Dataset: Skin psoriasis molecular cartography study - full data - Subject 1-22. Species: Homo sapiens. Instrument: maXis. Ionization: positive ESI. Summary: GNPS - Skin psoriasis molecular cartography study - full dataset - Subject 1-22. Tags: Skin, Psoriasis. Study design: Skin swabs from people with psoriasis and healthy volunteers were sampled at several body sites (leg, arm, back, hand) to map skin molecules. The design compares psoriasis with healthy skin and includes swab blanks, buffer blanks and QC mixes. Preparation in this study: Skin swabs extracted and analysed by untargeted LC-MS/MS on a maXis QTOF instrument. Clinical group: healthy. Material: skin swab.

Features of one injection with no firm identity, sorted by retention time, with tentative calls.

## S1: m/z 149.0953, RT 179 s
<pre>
87.0431=38
107.0486=1000 C7H7O+
108.0559=75
149.0944=417 C10H13O+ precursor
</pre>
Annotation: Ion C10H13O+, likely [M+H]+ of C10H12O; structure open.
Ranked candidates for C10H12O [M+H]+: 2-propan-2-yloxycyclohepta-1,3-dien-5-yne, CC(C)OC1=CCC#CC=C1, p=0.06 | Cuminaldehyde, CC(C)c1ccc(C=O)cc1, p=0.03 | 3-methyl-2-propyl-7-oxabicyclo[4.1.0]hepta-1(6),2,4-triene, CCCc1c(C)ccc2c1O2, p=0.03 | other, p=0.88

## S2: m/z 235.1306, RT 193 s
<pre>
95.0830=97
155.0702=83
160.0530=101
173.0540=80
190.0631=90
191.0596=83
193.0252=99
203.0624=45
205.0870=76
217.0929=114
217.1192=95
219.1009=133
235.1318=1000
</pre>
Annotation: Tentative composition C14H19O3+. A better scan would help confirm this.

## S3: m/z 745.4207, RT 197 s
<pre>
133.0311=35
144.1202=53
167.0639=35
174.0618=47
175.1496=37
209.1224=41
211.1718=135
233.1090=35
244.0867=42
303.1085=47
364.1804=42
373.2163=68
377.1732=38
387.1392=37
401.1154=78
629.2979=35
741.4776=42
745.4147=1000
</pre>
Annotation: Tentative composition C32H66NaO17+. Another ion of the same compound would help confirm this.

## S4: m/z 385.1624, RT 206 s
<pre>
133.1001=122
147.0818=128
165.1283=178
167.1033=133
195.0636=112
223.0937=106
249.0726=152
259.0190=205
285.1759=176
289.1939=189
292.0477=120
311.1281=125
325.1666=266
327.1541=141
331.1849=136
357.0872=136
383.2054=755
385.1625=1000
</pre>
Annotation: Tentative composition C20H26NaO6+.

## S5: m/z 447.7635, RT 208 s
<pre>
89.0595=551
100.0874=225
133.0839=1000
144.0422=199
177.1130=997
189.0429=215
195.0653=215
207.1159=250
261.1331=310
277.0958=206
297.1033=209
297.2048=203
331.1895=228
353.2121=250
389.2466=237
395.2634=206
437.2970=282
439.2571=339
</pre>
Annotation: By mass alone: 89.0595 C4H9O2+. Commonly read as 89.0595 (polyethylene glycol unit), though other structures fit.

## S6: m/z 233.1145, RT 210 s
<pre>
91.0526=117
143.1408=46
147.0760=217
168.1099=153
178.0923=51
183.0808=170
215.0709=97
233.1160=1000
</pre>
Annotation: Tentative composition C12H18NaO3+. A better scan would help confirm this.

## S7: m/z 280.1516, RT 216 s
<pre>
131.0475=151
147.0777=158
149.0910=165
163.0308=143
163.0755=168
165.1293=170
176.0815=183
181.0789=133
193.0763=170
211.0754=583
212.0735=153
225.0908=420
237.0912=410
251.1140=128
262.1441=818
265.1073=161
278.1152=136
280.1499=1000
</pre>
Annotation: Tentative composition C13H23NNaO4+. Another ion of the same compound would help confirm this.

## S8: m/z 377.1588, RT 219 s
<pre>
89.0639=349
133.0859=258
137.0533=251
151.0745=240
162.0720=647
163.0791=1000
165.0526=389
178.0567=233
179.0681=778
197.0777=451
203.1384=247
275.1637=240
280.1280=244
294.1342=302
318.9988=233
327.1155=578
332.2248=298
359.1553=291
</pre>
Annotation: Ion formula C20H25O7+; adduct and structure open. A better scan would help confirm this. Some main peaks are unassigned, so the spectrum may be mixed.

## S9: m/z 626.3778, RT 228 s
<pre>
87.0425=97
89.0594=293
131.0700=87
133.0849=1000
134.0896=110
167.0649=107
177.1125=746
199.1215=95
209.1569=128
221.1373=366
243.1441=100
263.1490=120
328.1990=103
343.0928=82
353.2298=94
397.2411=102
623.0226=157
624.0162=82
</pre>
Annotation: By mass alone: 89.0594 C4H9O2+. Commonly read as 89.0594 (polyethylene glycol unit), though other structures fit.

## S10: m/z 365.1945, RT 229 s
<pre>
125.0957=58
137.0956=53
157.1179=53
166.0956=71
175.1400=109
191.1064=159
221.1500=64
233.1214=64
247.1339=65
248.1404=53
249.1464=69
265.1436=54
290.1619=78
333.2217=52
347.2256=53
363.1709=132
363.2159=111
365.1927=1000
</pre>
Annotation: Tentative composition C18H30NaO6+. Another ion of the same compound would help confirm this.

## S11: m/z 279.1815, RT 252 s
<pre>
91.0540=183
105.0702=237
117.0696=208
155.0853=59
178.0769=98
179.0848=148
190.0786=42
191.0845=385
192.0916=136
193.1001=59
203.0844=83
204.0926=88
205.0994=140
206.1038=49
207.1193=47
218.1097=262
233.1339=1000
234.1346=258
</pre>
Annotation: By mass alone: 155.0853 C12H11+, 117.0696 C9H9+, 105.0702 C8H9+, 91.0540 C7H7+. Commonly read as 91.0540 (benzyl or tropylium), though other structures fit.

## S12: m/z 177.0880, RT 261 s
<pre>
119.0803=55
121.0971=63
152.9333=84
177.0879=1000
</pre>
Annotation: Ion formula C9H14NaO2+; adduct and structure open. Another ion of the same compound would help confirm this.

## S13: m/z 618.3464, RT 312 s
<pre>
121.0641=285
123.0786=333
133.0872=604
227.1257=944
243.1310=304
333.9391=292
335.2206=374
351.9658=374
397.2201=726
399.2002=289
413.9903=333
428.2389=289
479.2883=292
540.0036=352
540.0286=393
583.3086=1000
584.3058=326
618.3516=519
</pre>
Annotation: Tentative composition C30H52NO12+. Another ion of the same compound would help confirm this.

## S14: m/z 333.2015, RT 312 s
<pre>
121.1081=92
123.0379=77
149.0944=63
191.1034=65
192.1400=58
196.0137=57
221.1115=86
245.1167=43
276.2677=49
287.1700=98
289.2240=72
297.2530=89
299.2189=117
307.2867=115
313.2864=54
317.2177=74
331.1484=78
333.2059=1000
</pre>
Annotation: Tentative composition C18H30NaO4+. Another ion of the same compound would help confirm this.

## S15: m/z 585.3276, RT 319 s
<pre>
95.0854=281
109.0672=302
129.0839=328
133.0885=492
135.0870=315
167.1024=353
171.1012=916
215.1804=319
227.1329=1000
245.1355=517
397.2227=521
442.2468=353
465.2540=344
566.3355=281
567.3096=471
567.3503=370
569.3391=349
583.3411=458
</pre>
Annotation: Tentative composition C30H49O11+. Another ion of the same compound would help confirm this. Some main peaks are unassigned, so the spectrum may be mixed.

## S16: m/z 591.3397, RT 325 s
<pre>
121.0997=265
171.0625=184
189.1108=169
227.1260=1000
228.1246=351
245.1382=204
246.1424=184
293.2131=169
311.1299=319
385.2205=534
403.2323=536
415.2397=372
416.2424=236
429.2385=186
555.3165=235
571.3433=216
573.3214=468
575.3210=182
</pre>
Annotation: Neutral losses: 2 H2O to 555.3165.

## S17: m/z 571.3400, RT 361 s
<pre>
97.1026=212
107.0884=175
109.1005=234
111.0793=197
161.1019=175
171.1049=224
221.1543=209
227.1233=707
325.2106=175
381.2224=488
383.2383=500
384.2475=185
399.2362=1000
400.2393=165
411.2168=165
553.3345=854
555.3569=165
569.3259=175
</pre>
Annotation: By mass alone: 109.1005 C8H13+.

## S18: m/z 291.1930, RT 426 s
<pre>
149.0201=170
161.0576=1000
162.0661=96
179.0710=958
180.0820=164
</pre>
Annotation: Ion formula C18H27O3+; adduct and structure open. A better scan would help confirm this. Some main peaks are unassigned, so the spectrum may be mixed.

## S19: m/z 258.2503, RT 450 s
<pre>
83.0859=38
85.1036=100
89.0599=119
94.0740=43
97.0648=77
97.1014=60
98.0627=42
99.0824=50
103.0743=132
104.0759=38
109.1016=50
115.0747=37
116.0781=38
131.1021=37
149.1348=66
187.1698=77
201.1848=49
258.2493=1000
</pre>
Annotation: No confident match or formula.

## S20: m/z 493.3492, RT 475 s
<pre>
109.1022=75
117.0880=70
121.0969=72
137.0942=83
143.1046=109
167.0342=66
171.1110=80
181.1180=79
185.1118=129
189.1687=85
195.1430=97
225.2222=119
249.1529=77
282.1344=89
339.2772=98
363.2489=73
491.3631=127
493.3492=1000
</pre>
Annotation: Tentative composition C27H50NaO6+. The call may need more than this one scan.

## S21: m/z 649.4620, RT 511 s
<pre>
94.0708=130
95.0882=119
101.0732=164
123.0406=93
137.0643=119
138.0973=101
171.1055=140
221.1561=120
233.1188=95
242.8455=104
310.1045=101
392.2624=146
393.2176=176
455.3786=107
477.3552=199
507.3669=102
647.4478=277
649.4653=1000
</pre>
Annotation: Unassigned.

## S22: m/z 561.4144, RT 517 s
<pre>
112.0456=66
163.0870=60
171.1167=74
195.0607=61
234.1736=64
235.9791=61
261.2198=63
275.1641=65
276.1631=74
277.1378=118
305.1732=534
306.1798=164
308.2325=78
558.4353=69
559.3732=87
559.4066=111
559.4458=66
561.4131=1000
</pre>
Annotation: By mass alone: 171.1167 C13H15+.

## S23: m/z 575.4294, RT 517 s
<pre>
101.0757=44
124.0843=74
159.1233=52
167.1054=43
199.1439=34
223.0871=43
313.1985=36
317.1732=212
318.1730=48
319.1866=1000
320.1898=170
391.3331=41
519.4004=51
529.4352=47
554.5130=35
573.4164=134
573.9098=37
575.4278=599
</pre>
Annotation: Tentative composition C35H59O6+. Some main peaks are unassigned, so the spectrum may be mixed.

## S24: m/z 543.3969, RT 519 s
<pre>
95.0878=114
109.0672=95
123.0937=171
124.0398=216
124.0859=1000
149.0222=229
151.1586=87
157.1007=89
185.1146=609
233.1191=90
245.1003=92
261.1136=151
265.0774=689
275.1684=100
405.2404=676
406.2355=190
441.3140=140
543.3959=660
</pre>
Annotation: By mass alone: 157.1007 C12H13+, 124.0398 C6H6NO2+.

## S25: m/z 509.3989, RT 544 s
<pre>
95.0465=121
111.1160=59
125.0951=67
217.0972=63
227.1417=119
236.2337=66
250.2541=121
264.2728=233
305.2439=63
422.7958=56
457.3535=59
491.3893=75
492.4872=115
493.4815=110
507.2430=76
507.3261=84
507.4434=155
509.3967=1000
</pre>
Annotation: Neutral losses: H2O to 491.3893. By mass alone: 111.1160 C8H15+.
